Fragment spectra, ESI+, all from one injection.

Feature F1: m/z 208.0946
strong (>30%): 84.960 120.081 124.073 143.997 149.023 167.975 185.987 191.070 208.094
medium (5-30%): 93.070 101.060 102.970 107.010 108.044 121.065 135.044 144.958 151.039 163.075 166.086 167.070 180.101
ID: Tentative composition C9H15NNaO3+. Another ion of the same compound would help confirm this. Elutes at 63 s.

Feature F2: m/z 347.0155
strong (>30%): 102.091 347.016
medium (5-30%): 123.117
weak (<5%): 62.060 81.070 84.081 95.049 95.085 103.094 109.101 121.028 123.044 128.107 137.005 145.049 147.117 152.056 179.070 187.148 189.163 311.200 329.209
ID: Low-mass fragments fit 123.117 C9H15+, 102.091 C5H12NO+, 95.049 C6H7O+, 81.070 C6H9+, 62.060 C2H8NO+. No confident formula. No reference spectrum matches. Elutes at 57 s.

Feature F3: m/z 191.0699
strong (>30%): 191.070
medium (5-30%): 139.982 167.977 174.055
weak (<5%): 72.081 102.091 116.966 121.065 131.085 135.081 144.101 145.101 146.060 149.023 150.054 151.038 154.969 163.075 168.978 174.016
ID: Tentative composition C11H11O3+. This scan alone may not settle the call. Elutes at 57 s.

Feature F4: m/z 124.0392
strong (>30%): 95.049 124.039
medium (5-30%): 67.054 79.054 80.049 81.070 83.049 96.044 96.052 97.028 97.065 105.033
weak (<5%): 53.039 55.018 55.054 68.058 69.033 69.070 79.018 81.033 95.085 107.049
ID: Composition C6H6NO2+; not identified further. This scan alone may not settle the call. Elutes at 63 s.

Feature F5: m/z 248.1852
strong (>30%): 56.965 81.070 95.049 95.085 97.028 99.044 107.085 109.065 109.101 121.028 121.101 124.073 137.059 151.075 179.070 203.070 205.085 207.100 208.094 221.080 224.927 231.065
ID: Tentative composition C12H26NO4+. This scan alone may not settle the call. Elutes at 58 s.

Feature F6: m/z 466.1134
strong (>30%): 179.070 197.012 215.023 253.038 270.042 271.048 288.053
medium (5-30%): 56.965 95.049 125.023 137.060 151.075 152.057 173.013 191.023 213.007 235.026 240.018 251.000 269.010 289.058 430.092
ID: Likely metal adduct ion. Elutes at 66 s.

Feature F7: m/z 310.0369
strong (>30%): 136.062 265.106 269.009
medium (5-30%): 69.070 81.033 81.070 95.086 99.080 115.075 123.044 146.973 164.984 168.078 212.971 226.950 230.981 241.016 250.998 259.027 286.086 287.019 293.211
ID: Probably not a sample metabolite as such: iron adduct ion, FeC12H16NO5+. This scan alone may not settle the call. Elutes at 61 s.

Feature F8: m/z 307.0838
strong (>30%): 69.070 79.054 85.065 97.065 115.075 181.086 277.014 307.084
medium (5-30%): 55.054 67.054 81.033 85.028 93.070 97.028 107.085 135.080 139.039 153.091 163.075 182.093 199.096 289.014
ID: Tentative composition C12H19O7S+. Another ion of the same compound would help confirm this. Elutes at 65 s.
Peak assignments: 307.084 C12H19O7S+ (precursor); 199.096 C10H15O4+; 182.093 C10H14O3+•; 181.086 C10H13O3+; 163.075 C10H11O2+; 153.091 C9H13O2+; 139.039 C7H7O3+; 135.080 C9H11O+; 115.075 C6H11O2+; 107.085 C8H11+; 97.065 C6H9O+; 97.028 C5H5O2+; 93.070 C7H9+; 85.065 C5H9O+; 85.028 C4H5O2+; 81.033 C5H5O+; 79.054 C6H7+; 69.070 C5H9+; 67.054 C5H7+; 55.054 C4H7+

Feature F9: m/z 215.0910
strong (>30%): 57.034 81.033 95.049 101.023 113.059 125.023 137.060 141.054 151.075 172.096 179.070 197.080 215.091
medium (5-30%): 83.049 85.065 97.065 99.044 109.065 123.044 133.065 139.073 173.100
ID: Losses from the precursor: H2O to 197.080, 2 H2O to 179.070, CH2O2 + H2O to 151.075, C5H8O4 to 83.049. Low-mass fragments fit 141.054 C7H9O3+, 137.060 C8H9O2+, 125.023 C6H5O3+, 123.044 C7H7O2+, 113.059 C6H9O2+, 109.065 C7H9O+, 101.023 C4H5O3+, 99.044 C5H7O2+, 97.065 C6H9O+, 95.049 C6H7O+, 85.065 C5H9O+, 83.049 C5H7O+, 81.033 C5H5O+, 57.034 C3H5O+. No confident formula. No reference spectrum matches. Elutes at 58 s.

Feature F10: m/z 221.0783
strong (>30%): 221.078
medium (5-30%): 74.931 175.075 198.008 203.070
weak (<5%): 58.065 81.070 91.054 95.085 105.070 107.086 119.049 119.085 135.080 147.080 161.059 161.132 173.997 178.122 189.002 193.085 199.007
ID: Composition C10H14NaO4+; not identified further. Another ion of the same compound would help confirm this. Elutes at 70 s.

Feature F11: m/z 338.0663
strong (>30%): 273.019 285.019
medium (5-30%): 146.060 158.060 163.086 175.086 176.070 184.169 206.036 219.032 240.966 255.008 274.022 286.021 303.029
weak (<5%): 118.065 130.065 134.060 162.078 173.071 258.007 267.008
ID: Ion C12H18Cl2N3O4+, likely [M+NH4]+ of C12H14Cl2N2O4; structure open. Likely class: Benzene and substituted derivatives. Elutes at 64 s.
Peak assignments: 303.029 C12H13Cl2N2O3+ (loss of H2O + NH3); 285.019 C12H11Cl2N2O2+ (loss of 2 H2O + NH3); 273.019 C11H11Cl2N2O2+ (loss of CH7NO2); 255.008 C11H9Cl2N2O+ (loss of CH9NO3); 219.032 C11H8ClN2O+; 206.036 C11H9ClNO+; 176.070 C10H10NO2+; 175.086 C10H11N2O+; 163.086 C9H11N2O+; 158.060 C10H8NO+; 146.060 C9H8NO+; 130.065 C9H8N+; 118.065 C8H8N+
Possible structures for C12H14Cl2N2O4 [M+NH4]+ (probability): NC(=O)c1ccc(C(O)C(CO)NC(=O)C(Cl)Cl)cc1: 0.18; O=CNc1ccc(C(O)C(CO)NC(=O)C(Cl)Cl)cc1 (in silico): 0.12; something else: 0.70

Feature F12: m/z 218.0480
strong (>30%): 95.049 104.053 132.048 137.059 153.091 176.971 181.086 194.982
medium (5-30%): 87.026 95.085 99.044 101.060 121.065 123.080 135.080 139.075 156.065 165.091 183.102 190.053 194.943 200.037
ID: Tentative composition C8H12NO4S+. This scan alone may not settle the call. Elutes at 57 s.
Peak assignments: 200.037 C8H10NO3S+ (loss of H2O); 190.053 C7H12NO3S+ (loss of CO); 156.065 C7H10NO3+ (loss of CH2OS); 139.075 C8H11O2+ (loss of HNO2S); 137.059 C8H9O2+ (loss of H3NO2S); 132.048 C5H10NOS+ (loss of C3H2O3); 123.080 C8H11O+ (loss of HNO3S); 121.065 C8H9O+ (loss of H3NO3S); 104.053 C4H10NS+; 101.060 C5H9O2+; 99.044 C5H7O2+; 95.085 C7H11+; 95.049 C6H7O+; 87.026 C4H7S+

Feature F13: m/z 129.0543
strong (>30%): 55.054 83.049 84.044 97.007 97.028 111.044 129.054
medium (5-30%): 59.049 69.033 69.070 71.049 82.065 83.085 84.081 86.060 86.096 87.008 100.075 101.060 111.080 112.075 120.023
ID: Losses from the precursor: H2O to 111.044, CH4O to 97.028, CH2O2 to 83.049, C2H2O3 to 55.054. Low-mass fragments fit 111.044 C6H7O2+, 101.060 C5H9O2+, 97.028 C5H5O2+, 87.008 C3H3O3+, 84.044 C4H6NO+, 83.049 C5H7O+, 71.049 C4H7O+, 69.070 C5H9+, 69.033 C4H5O+, 59.049 C3H7O+, 55.054 C4H7+. No confident formula. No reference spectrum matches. Elutes at 68 s.

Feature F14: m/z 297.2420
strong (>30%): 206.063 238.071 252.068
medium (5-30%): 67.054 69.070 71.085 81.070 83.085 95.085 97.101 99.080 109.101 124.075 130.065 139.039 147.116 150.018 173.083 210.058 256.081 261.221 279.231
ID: Composition C18H33O3+; not identified further. Some main peaks are unassigned, so the spectrum may be mixed. Elutes at 66 s.

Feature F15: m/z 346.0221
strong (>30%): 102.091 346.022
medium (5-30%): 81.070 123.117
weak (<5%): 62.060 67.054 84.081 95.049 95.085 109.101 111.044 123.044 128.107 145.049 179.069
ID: Low-mass fragments fit 123.117 C9H15+, 102.091 C5H12NO+, 81.070 C6H9+. No confident formula. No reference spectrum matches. Elutes at 62 s.

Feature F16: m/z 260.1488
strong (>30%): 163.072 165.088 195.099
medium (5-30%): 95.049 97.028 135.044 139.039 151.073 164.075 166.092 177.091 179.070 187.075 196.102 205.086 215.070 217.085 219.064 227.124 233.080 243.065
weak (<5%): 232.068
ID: Tentative composition C12H22NO5+. Some main peaks are unassigned, so the spectrum may be mixed. Elutes at 67 s.

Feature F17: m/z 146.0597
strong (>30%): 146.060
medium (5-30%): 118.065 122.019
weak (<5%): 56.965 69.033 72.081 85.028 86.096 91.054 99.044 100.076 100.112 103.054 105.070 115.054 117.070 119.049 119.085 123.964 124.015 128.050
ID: Composition C9H8NO+; not identified further. Elutes at 59 s.

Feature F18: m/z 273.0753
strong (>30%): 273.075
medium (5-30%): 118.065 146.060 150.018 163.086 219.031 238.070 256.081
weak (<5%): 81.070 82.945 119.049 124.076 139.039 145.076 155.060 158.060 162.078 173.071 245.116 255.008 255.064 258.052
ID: Probably not a sample metabolite as such: calcium adduct ion, CaC9H17N2O5+. Elutes at 68 s.

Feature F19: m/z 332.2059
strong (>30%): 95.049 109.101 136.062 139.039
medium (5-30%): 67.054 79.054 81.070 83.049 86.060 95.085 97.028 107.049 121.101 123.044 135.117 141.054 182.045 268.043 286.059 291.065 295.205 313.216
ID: Tentative composition C16H30NO6+. This scan alone may not settle the call. Elutes at 57 s.
Peak assignments: 182.045 C8H8NO4+; 141.054 C7H9O3+; 139.039 C7H7O3+; 135.117 C10H15+; 123.044 C7H7O2+; 109.101 C8H13+; 107.049 C7H7O+; 97.028 C5H5O2+; 95.085 C7H11+; 95.049 C6H7O+; 83.049 C5H7O+; 81.070 C6H9+; 79.054 C6H7+; 67.054 C5H7+

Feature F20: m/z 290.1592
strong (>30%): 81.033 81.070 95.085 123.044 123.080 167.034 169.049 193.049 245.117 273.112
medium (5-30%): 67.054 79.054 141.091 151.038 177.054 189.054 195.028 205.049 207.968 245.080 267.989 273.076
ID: Tentative composition C13H24NO6+. Elutes at 69 s.
Peak assignments: 177.054 C10H9O3+; 151.038 C8H7O3+; 141.091 C8H13O2+; 123.080 C8H11O+; 123.044 C7H7O2+; 95.085 C7H11+; 81.070 C6H9+; 81.033 C5H5O+; 79.054 C6H7+; 67.054 C5H7+

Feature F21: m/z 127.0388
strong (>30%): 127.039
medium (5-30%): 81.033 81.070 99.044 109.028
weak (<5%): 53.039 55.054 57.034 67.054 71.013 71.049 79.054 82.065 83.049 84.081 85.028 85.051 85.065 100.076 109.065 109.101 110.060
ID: Composition C6H7O3+; not identified further. Elutes at 55 s.

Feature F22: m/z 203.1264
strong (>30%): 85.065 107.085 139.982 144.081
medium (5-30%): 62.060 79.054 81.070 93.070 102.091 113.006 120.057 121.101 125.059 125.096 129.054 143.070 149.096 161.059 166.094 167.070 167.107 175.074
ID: Ion C10H19O4+, likely [M+H]+ of C10H18O4; structure open. Elutes at 58 s.
Peak assignments: 149.096 C10H13O+ (loss of 3 H2O); 143.070 C7H11O3+ (loss of C3H8O); 129.054 C6H9O3+ (loss of C4H10O); 125.096 C8H13O+ (loss of C2H6O3); 125.059 C7H9O2+ (loss of C3H10O2); 120.057 C8H8O+•; 107.085 C8H11+ (loss of C2H8O4); 93.070 C7H9+; 85.065 C5H9O+; 81.070 C6H9+; 79.054 C6H7+

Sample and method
Species: Alternaria
Instrument: Q Exactive
Method: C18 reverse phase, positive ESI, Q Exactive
Extract: ethyl acetate
Material: fungal culture extract
Time: 3 weeks
Title: Chemical and Genetic Fungal Diversity
MassIVE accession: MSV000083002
